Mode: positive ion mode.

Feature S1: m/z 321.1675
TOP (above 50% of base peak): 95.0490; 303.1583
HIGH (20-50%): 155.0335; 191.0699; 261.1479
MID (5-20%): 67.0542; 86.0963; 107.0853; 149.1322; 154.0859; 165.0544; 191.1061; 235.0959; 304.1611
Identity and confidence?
Neutral losses: H2O to 303.1583, C2H4O2 to 261.1479. Low-mass fragments fit 155.0335 C7H7O4+, 154.0859 C8H12NO2+, 149.1322 C11H17+, 107.0853 C8H11+, 95.0490 C6H7O+, 86.0963 C5H12N+, 67.0542 C5H7+. Candidate ion formulas, none certain: C17H22N4NaO+, score 0.09. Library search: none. Elutes at 259 s.

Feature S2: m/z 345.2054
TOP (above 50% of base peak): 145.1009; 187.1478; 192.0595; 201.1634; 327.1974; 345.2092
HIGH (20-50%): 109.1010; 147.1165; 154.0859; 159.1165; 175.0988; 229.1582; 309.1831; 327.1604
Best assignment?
Low-mass fragments fit 159.1165 C12H15+, 154.0859 C8H12NO2+, 147.1165 C11H15+, 145.1009 C11H13+, 109.1010 C8H13+. Formula: undetermined. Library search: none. Elutes at 260 s.

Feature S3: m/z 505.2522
TOP (above 50% of base peak): 147.1165 [C11H15+]; 328.1537 [C19H22NO4+]; 459.2482 [C25H35N2O6+]; 469.2299; 487.2404; 505.2511 [C26H37N2O8+ precursor]
HIGH (20-50%): 86.0962 [C5H12N+]; 143.0336 [C6H7O4+]; 149.1322 [C11H17+]; 165.1270 [C11H17O+]; 309.1687 [C17H25O5+]; 311.1232 [C14H19N2O6+]; 346.1635 [C19H24NO5+]; 477.2581 [C25H37N2O7+]
Annotation?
C26H37N2O8+; most likely C26H36N2O8 as [M+H]+. No structure assigned. A better scan would help confirm this. Estimated probability 0.73. Elutes at 260 s.

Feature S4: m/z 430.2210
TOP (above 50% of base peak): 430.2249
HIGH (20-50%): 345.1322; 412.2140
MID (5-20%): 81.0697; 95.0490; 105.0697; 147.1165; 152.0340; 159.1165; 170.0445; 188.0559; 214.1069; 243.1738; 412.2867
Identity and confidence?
Low-mass fragments fit 170.0445 C7H8NO4+, 159.1165 C12H15+, 147.1165 C11H15+, 105.0697 C8H9+, 95.0490 C6H7O+, 81.0697 C6H9+. Formula: undetermined. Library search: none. Elutes at 260 s.

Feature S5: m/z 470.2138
TOP (above 50% of base peak): 426.1875 [C22H29NNaO6+]; 470.2137 [C24H33NNaO7+ precursor]
MID (5-20%): 427.1907
Best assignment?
C24H33NNaO7+; most likely C24H33NO7 as [M+Na]+. No structure assigned. Estimated probability 0.81. Elutes at 261 s.

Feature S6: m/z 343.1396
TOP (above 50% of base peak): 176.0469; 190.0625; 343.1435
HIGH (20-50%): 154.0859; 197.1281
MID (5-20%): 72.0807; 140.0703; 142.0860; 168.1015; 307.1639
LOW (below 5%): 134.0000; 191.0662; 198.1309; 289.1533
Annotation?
Neutral losses: HCl to 307.1639. Low-mass fragments fit 154.0859 C8H12NO2+, 142.0860 C7H12NO2+, 140.0703 C7H10NO2+, 72.0807 C4H10N+. Candidate ion formulas, none certain: C17H19N4O4+, score 0.31. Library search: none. Elutes at 261 s.

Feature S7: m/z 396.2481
TOP (above 50% of base peak): 251.1749 [C14H23N2O2+]; 355.1141
HIGH (20-50%): 279.1697 [C15H23N2O3+]; 379.2448 [C20H33N3O4+•]; 396.2471 [C20H34N3O5+ precursor]
MID (5-20%): 198.1122 [C10H16NO3+]; 206.1536 [C13H20NO+]; 237.1595 [C13H21N2O2+]; 252.1782; 311.1242; 356.1168
LOW (below 5%): 111.0439 [C6H7O2+]; 189.0742; 355.1502
What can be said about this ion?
Best ion formula, uncertain: C20H34N3O5+. Estimated probability 0.73. Elutes at 262 s.

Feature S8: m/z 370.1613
TOP (above 50% of base peak): 370.1602 [C19H25NNaO5+ precursor]
MID (5-20%): 147.1166 [C11H15+]; 215.1427 [C15H19O+]; 226.0319
LOW (below 5%): 67.0542 [C5H7+]; 81.0697 [C6H9+]; 143.0336 [C6H7O4+]; 149.1322 [C11H17+]; 165.1269 [C11H17O+]; 174.1487 [C9H20NO2+]; 198.1122 [C10H16NO3+]; 224.1278 [C12H18NO3+]; 226.0883; 329.1462
Annotation?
C19H25NNaO5+; most likely C19H25NO5 as [M+Na]+. No structure assigned. This ion alone may not settle the call. Estimated probability 0.90. Elutes at 263 s.

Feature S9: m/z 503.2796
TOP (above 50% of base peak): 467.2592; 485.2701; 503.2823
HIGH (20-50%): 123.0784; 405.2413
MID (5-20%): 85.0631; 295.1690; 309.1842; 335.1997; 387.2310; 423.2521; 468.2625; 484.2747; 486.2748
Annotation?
Neutral losses: H2O to 485.2701, 2 H2O to 467.2592. Formula: undetermined. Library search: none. Elutes at 263 s.

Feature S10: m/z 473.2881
TOP (above 50% of base peak): 57.0701 [C4H9+]; 221.1322 [C17H17+]; 237.1271 [C17H17O+]; 245.1322 [C19H17+]; 263.1424; 272.0802; 433.1640; 473.2896 [C28H41O6+ precursor]
HIGH (20-50%): 81.0698 [C6H9+]; 85.0646 [C5H9O+]; 97.0647 [C6H9O+]; 111.0802 [C7H11O+]; 123.1164 [C9H15+]; 428.1960
Best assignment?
C28H41O6+; most likely C28H40O6 as [M+H]+. No structure assigned. Estimated probability 0.75. Elutes at 263 s.

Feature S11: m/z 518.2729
TOP (above 50% of base peak): 303.1583 [C18H23O4+]
HIGH (20-50%): 139.0387 [C7H7O3+]; 179.0698 [C10H11O3+]; 198.1122 [C10H16NO3+]; 285.1477 [C18H21O3+]
MID (5-20%): 141.0544 [C7H9O3+]; 147.1164 [C11H15+]; 194.0446 [C9H8NO4+]; 304.1617; 342.1690 [C20H24NO4+]; 353.2063; 473.2652; 483.2474; 501.2590
Identity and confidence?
Best ion formula, uncertain: C28H40NO8+. Estimated probability 0.59. Elutes at 264 s.

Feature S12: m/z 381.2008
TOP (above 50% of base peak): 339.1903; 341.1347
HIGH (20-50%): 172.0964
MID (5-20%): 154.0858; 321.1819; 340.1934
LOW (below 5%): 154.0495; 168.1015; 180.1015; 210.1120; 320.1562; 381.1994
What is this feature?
Best ion formula, uncertain: C19H29N2O6+. A better scan would help confirm this. Some main peaks are unassigned, so the spectrum may be mixed. Elutes at 264 s.

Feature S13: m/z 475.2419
TOP (above 50% of base peak): 378.0498; 429.2372 [C24H33N2O5+]; 434.1125; 457.2304; 475.2438 [C25H35N2O7+ precursor]
HIGH (20-50%): 86.0962 [C5H12N+]; 195.0397 [C8H7N2O4+]; 235.1072 [C12H15N2O3+]; 263.1021 [C13H15N2O4+]; 281.1127 [C13H17N2O5+]; 298.1430 [C18H20NO3+]; 326.1377 [C19H20NO4+]; 447.2479 [C24H35N2O6+]
MID (5-20%): 316.1534 [C18H22NO4+]
Annotation?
C25H35N2O7+; most likely C25H34N2O7 as [M+H]+. No structure assigned. Estimated probability 0.77. Elutes at 264 s.

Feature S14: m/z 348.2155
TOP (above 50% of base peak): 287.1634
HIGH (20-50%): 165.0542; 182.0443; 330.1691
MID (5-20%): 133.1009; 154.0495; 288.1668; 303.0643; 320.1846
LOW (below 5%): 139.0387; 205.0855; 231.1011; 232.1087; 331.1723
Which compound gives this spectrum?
Low-mass fragments fit 154.0495 C7H8NO3+, 133.1009 C10H13+. Candidate ion formulas, none certain: C20H30NO4+, score 0.39. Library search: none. Elutes at 264 s.

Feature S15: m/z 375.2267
TOP (above 50% of base peak): 375.2262 [C21H31N2O4+ precursor]
MID (5-20%): 315.1555; 332.1848 [C19H26NO4+]
LOW (below 5%): 111.0438 [C6H7O2+]; 182.0444 [C8H8NO4+]; 210.0754; 304.1900 [C18H26NO3+]; 314.1743 [C19H24NO3+]; 316.1580; 333.1884
What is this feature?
Best ion formula, uncertain: C21H31N2O4+. This ion alone may not settle the call. Estimated probability 0.75. Elutes at 264 s.

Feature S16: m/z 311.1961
TOP (above 50% of base peak): 265.1905 [C15H25N2O2+]; 311.1957 [C16H27N2O4+ precursor]
HIGH (20-50%): 86.0962 [C5H12N+]; 220.1690 [C14H22NO+]
MID (5-20%): 138.1274 [C9H16N+]; 266.1744 [C15H24NO3+]; 283.2008 [C15H27N2O3+]
LOW (below 5%): 69.0698 [C5H9+]; 152.1065 [C9H14NO+]; 156.1015 [C8H14NO2+]; 180.1013 [C10H14NO2+]; 197.1284 [C10H17N2O2+]; 198.1121 [C10H16NO3+]; 292.1597
Identity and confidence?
Best ion formula, uncertain: C16H27N2O4+. A better scan would help confirm this. Estimated probability 0.76. Elutes at 265 s.

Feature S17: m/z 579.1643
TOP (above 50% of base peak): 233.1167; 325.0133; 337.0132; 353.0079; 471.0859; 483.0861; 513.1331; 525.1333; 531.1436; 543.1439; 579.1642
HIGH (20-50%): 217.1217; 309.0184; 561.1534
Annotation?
Neutral losses: H2O to 561.1534, 2 H2O to 543.1439, 3 H2O to 525.1333. Candidate ion formulas, none certain: C29H32NaO9S+, score 0.54; C34H27O9+, score 0.46. Top candidate: [M+Na]+ of C29H32O9S. Assuming C29H32NaO9S+: main product ions: 561.1534 C29H30NaO8S+, 531.1436 C28H28NaO7S+, 353.0079 C16H10NaO6S+, 337.0132 C16H10NaO5S+, 325.0133 C15H10NaO5S+, 233.1167 C14H17O3+, 217.1217 C14H17O2+. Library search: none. Elutes at 265 s.

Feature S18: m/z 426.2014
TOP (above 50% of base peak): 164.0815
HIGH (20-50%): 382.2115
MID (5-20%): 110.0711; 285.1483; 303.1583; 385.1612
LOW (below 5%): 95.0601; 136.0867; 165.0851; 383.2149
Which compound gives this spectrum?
Neutral losses: CO2 to 382.2115. Candidate ion formulas, none certain: C23H28N3O5+, score 0.55. Top candidate: [M+H]+ of C23H27N3O5. Assuming C23H28N3O5+: peaks explained: 382.2115 C22H28N3O3+, 303.1583 C18H23O4+, 285.1483 C18H21O3+, 164.0815 C8H10N3O+, 136.0867 C7H10N3+, 110.0711 C5H8N3+. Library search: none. Elutes at 268 s.

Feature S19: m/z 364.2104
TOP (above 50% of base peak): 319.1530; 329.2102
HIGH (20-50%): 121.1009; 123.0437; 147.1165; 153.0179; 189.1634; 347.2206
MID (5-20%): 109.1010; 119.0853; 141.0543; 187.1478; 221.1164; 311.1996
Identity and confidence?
Neutral losses: C2H7N to 319.1530. Low-mass fragments fit 147.1165 C11H15+, 141.0543 C7H9O3+, 123.0437 C7H7O2+, 121.1009 C9H13+, 119.0853 C9H11+, 109.1010 C8H13+. Formula: undetermined. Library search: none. Elutes at 268 s.

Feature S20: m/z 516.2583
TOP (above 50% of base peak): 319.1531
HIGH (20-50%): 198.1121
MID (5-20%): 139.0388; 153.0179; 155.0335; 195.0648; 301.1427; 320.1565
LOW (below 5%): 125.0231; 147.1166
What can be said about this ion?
Best ion formula, uncertain: C29H34N5O4+. This ion alone may not settle the call. Elutes at 269 s.

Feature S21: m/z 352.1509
TOP (above 50% of base peak): 352.1506 [C19H23NNaO4+ precursor]
HIGH (20-50%): 242.0545 [C12H11NaO4+•]; 309.1802
MID (5-20%): 133.1010 [C10H13+]; 241.0467 [C12H10NaO4+]; 310.1836; 311.1959
LOW (below 5%): 86.0963 [C5H12N+]; 111.0438 [C6H7O2+]; 121.1010 [C9H13+]; 129.0544 [C6H9O3+]; 156.1016 [C8H14NO2+]; 192.0265 [C7H7NNaO4+]; 317.0799
Annotation?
Best ion formula, uncertain: C19H23NNaO4+. Estimated probability 0.51. Elutes at 269 s.

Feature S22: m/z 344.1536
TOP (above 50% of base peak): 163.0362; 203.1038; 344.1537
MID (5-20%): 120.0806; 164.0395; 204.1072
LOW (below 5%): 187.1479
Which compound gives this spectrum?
Best ion formula, uncertain: C18H24NaO5+. The selected precursor is its M+1 isotope peak. Estimated probability 0.65. Elutes at 270 s.

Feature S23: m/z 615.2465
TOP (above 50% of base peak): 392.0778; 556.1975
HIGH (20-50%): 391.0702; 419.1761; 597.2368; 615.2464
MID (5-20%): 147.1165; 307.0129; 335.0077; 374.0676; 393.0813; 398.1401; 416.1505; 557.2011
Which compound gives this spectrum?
Neutral losses: H2O to 597.2368. Low-mass fragments fit 147.1165 C11H15+. Candidate ion formulas, none certain: C30H39N4O8S+, score 0.23. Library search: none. Elutes at 271 s.

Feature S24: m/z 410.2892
TOP (above 50% of base peak): 214.0494; 287.1637; 329.2104 [C21H29O3+]; 347.2209 [C21H31O4+]; 370.1617
HIGH (20-50%): 109.1011 [C8H13+]; 121.1010 [C9H13+]; 147.1167 [C11H15+]; 165.0544 [C9H9O3+]; 189.1635 [C14H21+]; 210.1123 [C11H16NO3+]; 288.1670; 365.2314 [C21H33O5+]; 392.1837
Best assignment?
Best ion formula, uncertain: C23H40NO5+. Estimated probability 0.78. Elutes at 271 s.
Ranked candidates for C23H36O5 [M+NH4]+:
20,22-dihydrodigoxigenin, CC12CCC(O)CC1CCC1C2CC(O)C2(C)C(C3COC(=O)C3)CCC12O (0.14)
none of these (0.86)

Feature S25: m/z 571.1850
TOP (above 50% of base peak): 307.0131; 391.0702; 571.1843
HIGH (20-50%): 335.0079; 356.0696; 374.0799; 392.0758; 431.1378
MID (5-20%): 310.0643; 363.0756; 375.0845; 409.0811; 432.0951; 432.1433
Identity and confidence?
Candidate ion formulas, none certain: C27H31N4O8S+, score 0.11. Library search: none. Elutes at 272 s.

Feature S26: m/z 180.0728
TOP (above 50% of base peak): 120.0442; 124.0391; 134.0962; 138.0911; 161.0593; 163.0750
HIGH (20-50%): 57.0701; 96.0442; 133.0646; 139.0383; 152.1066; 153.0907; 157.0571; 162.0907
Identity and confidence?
Low-mass fragments fit 134.0962 C9H12N+, 96.0442 C5H6NO+, 57.0701 C4H9+. Formula: undetermined. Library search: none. Elutes at 272 s.

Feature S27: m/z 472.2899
TOP (above 50% of base peak): 216.1226 [C10H18NO4+]; 258.1696 [C13H24NO4+]; 472.2896 [C24H42NO8+ precursor]
HIGH (20-50%): 81.0697 [C6H9+]; 123.1166 [C9H15+]; 159.0650 [C7H11O4+]
MID (5-20%): 84.0806 [C5H10N+]; 97.0647 [C6H9O+]; 101.0232 [C4H5O3+]; 102.0911 [C5H12NO+]; 111.0802 [C7H11O+]; 115.0388 [C5H7O3+]; 201.1114 [C10H17O4+]; 217.1253
What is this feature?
Best ion formula, uncertain: C24H42NO8+. A better scan would help confirm this. Estimated probability 0.76. Elutes at 273 s.

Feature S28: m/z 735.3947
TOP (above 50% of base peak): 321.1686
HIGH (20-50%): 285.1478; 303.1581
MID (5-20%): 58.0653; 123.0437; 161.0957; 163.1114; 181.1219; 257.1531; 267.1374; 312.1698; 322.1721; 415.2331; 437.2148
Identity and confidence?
Low-mass fragments fit 163.1114 C11H15O+, 123.0437 C7H7O2+, 58.0653 C3H8N+. Candidate ion formulas, none certain: C40H55N4O9+, score 0.10. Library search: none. Elutes at 274 s.

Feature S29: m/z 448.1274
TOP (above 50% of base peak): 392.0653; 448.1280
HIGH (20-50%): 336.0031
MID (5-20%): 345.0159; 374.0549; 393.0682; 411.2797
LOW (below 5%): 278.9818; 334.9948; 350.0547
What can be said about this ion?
Likely metal adduct ion. Estimated probability 0.50. Elutes at 274 s.

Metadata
Sample origin: Alternaria
Mass spectrometer: Q Exactive
Study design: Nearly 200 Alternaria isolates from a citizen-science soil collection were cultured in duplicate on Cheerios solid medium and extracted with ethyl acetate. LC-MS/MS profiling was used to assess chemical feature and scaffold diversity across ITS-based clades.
Time: 3 weeks
Method: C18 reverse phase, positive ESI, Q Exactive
Extract: ethyl acetate
Material: fungal culture extract
Study: Chemical and Genetic Fungal Diversity
